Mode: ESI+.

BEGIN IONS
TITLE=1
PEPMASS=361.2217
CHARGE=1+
80.9485 125
91.9320 92
129.0184 999 C5H5O4+
139.0028 93
157.0134 43 C6H5O5+
185.0808 521 C9H13O4+
259.1538 109 C13H23O5+
301.1408 224
END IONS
Likely Tributyl citrate, CCCCOC(=O)CC(O)(CC(=O)OCCCC)C(=O)OCCCC or a close isomer (C18H32O7, [M+H]+). Class: Carboxylic acids and derivatives. Eluted at 7.5 min.
Structure candidates for C18H32O7 [M+H]+, most likely first: Tributyl citrate, CCCCOC(=O)CC(O)(CC(=O)OCCCC)C(=O)OCCCC, p=0.44; tris(2-methylpropyl) 2-hydroxypropane-1,2,3-tricarboxylate, CC(C)COC(=O)CC(O)(CC(=O)OCC(C)C)C(=O)OCC(C)C, p=0.05; something else, p=0.51

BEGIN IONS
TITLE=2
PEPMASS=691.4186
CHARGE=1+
91.9318 109
257.7984 64
301.1399 521 C16H22NaO4+
341.7090 71
413.2665 999
455.0363 65
566.0035 91
END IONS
Ion C40H60NaO8+, likely [M+Na]+ of C40H60O8; structure open. This scan alone may not settle the call. Eluted at 7.5 min.
Structure candidates for C40H60O8 [M+Na]+, most likely first: CCC(C)C(=O)c1c(O)c(CC=C(C)C)c(O)c(C(CCCCC(C)C)c2c(O)c(CC=C(C)C)c(O)c(C(O)C(C)CC)c2O)c1O (in silico), p=0.12; something else, p=0.88

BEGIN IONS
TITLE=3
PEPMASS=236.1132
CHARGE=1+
57.0706 51 C4H9+
86.9332 56
90.9771 53
91.9316 80
113.0601 570 C6H9O2+
159.0654 999 C7H11O4+
167.0513 62
175.2131 68
177.0553 78
194.1541 282
END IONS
Likely triacetin, CC(=O)OCC(COC(C)=O)OC(C)=O or a close isomer (C9H14O6, [M+NH4]+). Eluted at 8.0 min.
Structure candidates for C9H14O6 [M+NH4]+, most likely first: triacetin, CC(=O)OCC(COC(C)=O)OC(C)=O, p=0.40; 1,1-diacetyloxypropan-2-yl acetate, CC(=O)OC(C)C(OC(C)=O)OC(C)=O, p=0.04; something else, p=0.56

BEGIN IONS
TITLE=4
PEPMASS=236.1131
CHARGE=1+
50.0796 48
50.9288 43
85.0459 56
86.8875 59
90.9775 77
91.9325 94
104.0714 62
113.0604 531 C6H9O2+
149.0598 77
159.0656 999 C7H11O4+
177.0558 62
194.1544 349
195.1565 61
END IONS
Likely triacetin, CC(=O)OCC(COC(C)=O)OC(C)=O or a close isomer (C9H14O6, [M+NH4]+). Eluted at 9.2 min.
Structure candidates for C9H14O6 [M+NH4]+, most likely first: triacetin, CC(=O)OCC(COC(C)=O)OC(C)=O, p=0.40; 1,1-diacetyloxypropan-2-yl acetate, CC(=O)OC(C)C(OC(C)=O)OC(C)=O, p=0.04; something else, p=0.56

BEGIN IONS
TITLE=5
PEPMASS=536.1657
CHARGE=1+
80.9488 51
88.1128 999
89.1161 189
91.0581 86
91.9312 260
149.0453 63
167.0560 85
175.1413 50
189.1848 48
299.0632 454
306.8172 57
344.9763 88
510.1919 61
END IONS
Likely siloxane background ion. Eluted at 9.4 min.

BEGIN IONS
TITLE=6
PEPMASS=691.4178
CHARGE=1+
91.9283 260
91.9342 284
175.0357 69 C8H8NaO3+
265.7240 70
276.8711 76
301.1427 515
413.2652 999
END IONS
Ion C40H60NaO8+, likely [M+Na]+ of C40H60O8; structure open. Eluted at 10.5 min.
Structure candidates for C40H60O8 [M+Na]+, most likely first: CCC(C)C(=O)c1c(O)c(CC=C(C)C)c(O)c(C(CCCCC(C)C)c2c(O)c(CC=C(C)C)c(O)c(C(O)C(C)CC)c2O)c1O (in silico), p=0.17; something else, p=0.83

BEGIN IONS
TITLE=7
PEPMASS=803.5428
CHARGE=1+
73.0291 117 C3H5O2+
80.1057 47
82.0285 45
89.9991 45
91.9325 405
240.8977 46
303.1544 52 C16H24NaO4+
315.9876 53
355.8596 54
378.3023 52
413.2663 999
433.2365 58
686.2973 66
773.9266 63
END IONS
Tentative composition C48H76NaO8+. Eluted at 10.7 min.

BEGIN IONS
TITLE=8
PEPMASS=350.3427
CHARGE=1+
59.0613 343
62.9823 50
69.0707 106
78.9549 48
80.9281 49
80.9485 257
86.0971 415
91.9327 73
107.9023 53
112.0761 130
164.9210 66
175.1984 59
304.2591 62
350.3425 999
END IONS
Ion C23H44NO+, likely [M+H]+ of C23H43NO; structure open. Eluted at 11.4 min.

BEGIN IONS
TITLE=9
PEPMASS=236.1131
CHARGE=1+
57.0343 76 C3H5O+
90.9773 92
104.0713 125
113.0599 562 C6H9O2+
159.0653 999 C7H11O4+
177.0549 139
194.1548 389
END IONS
Likely triacetin, CC(=O)OCC(COC(C)=O)OC(C)=O or a close isomer (C9H14O6, [M+NH4]+). Eluted at 11.5 min.
Structure candidates for C9H14O6 [M+NH4]+, most likely first: triacetin, CC(=O)OCC(COC(C)=O)OC(C)=O, p=0.41; 1,1-diacetyloxypropan-2-yl acetate, CC(=O)OC(C)C(OC(C)=O)OC(C)=O, p=0.04; something else, p=0.55

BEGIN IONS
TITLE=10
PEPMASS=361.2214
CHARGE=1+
68.9979 48 C3HO2+
80.9486 66
129.0186 999 C5H5O4+
139.0027 74
157.0131 64 C6H5O5+
185.0811 431 C9H13O4+
259.1539 109 C13H23O5+
301.1406 196
END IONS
Likely Tributyl citrate, CCCCOC(=O)CC(O)(CC(=O)OCCCC)C(=O)OCCCC or a close isomer (C18H32O7, [M+H]+). Class: Carboxylic acids and derivatives. Eluted at 12.0 min.
Structure candidates for C18H32O7 [M+H]+, most likely first: Tributyl citrate, CCCCOC(=O)CC(O)(CC(=O)OCCCC)C(=O)OCCCC, p=0.44; tris(2-methylpropyl) 2-hydroxypropane-1,2,3-tricarboxylate, CC(C)COC(=O)CC(O)(CC(=O)OCC(C)C)C(=O)OCC(C)C, p=0.05; something else, p=0.51

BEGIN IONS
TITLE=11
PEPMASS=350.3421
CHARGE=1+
59.0613 163
60.9910 25
69.0707 179 C5H9+
80.9487 74
84.0812 33 C5H10N+
86.0971 333 C5H12N+
91.9291 65
91.9351 58
105.0736 38
112.0761 159 C6H10NO+
154.1607 35 C10H20N+
160.1534 34
350.3415 999 precursor
END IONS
Ion C23H44NO+, likely [M+H]+ of C23H43NO; structure open. Class: Piperidines. Eluted at 12.1 min.

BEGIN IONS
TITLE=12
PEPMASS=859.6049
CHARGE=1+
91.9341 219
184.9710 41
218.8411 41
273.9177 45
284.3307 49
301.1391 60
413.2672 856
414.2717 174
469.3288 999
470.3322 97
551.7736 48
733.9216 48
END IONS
Tentative composition C50H85NO8P+. What was isolated is the M+1 isotope of that ion. Eluted at 12.2 min.

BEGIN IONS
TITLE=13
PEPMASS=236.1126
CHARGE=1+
57.0344 70 C3H5O+
64.9069 42
91.9327 68
104.0713 55
113.0601 357 C6H9O2+
117.8477 42
149.9486 43
150.9683 48
159.0654 999 C7H11O4+
177.0543 64
194.1545 162
END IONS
Likely triacetin, CC(=O)OCC(COC(C)=O)OC(C)=O or a close isomer (C9H14O6, [M+NH4]+). Eluted at 12.3 min.
Structure candidates for C9H14O6 [M+NH4]+, most likely first: triacetin, CC(=O)OCC(COC(C)=O)OC(C)=O, p=0.41; 1,1-diacetyloxypropan-2-yl acetate, CC(=O)OC(C)C(OC(C)=O)OC(C)=O, p=0.04; something else, p=0.55

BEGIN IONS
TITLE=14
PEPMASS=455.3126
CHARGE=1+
59.0614 41
189.0168 54
301.1424 116 C16H22NaO4+
413.2664 999 C24H38NaO4+
414.2697 631
415.2730 67
455.3111 125 precursor
END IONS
Tentative composition C27H44NaO4+. Eluted at 12.3 min.
Structure candidates for C27H44O4 [M+Na]+, most likely first: 1-O-hexadecyl 2-O-propan-2-yl benzene-1,2-dicarboxylate, CCCCCCCCCCCCCCCCOC(=O)c1ccccc1C(=O)OC(C)C, p=0.29; something else, p=0.71

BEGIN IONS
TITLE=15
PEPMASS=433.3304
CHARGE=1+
57.0708 429 C4H9+
59.0613 381
71.0863 999 C5H11+
74.0972 234
80.9486 61
85.1019 823 C6H13+
88.1129 65
89.0605 105
90.9769 61
91.9299 257
91.9351 53
119.0862 93 C9H11+
149.0236 734 C8H5O3+
428.1350 61
430.1239 60
END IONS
Ion C27H45O4+, likely [M+H]+ of C27H44O4; structure open. Class: Benzene and substituted derivatives. Eluted at 12.3 min.
Structure candidates for C27H44O4 [M+H]+, most likely first: CC(C)CCCCCCCOC(=O)c1ccccc1C(=O)OCCCCCCC(C)C, p=0.14; 2-O-decyl 1-O-nonyl benzene-1,2-dicarboxylate, CCCCCCCCCCOC(=O)c1ccccc1C(=O)OCCCCCCCCC, p=0.09; something else, p=0.77

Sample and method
Source: Homo sapiens
Instrument: Q-Exactive
Preparation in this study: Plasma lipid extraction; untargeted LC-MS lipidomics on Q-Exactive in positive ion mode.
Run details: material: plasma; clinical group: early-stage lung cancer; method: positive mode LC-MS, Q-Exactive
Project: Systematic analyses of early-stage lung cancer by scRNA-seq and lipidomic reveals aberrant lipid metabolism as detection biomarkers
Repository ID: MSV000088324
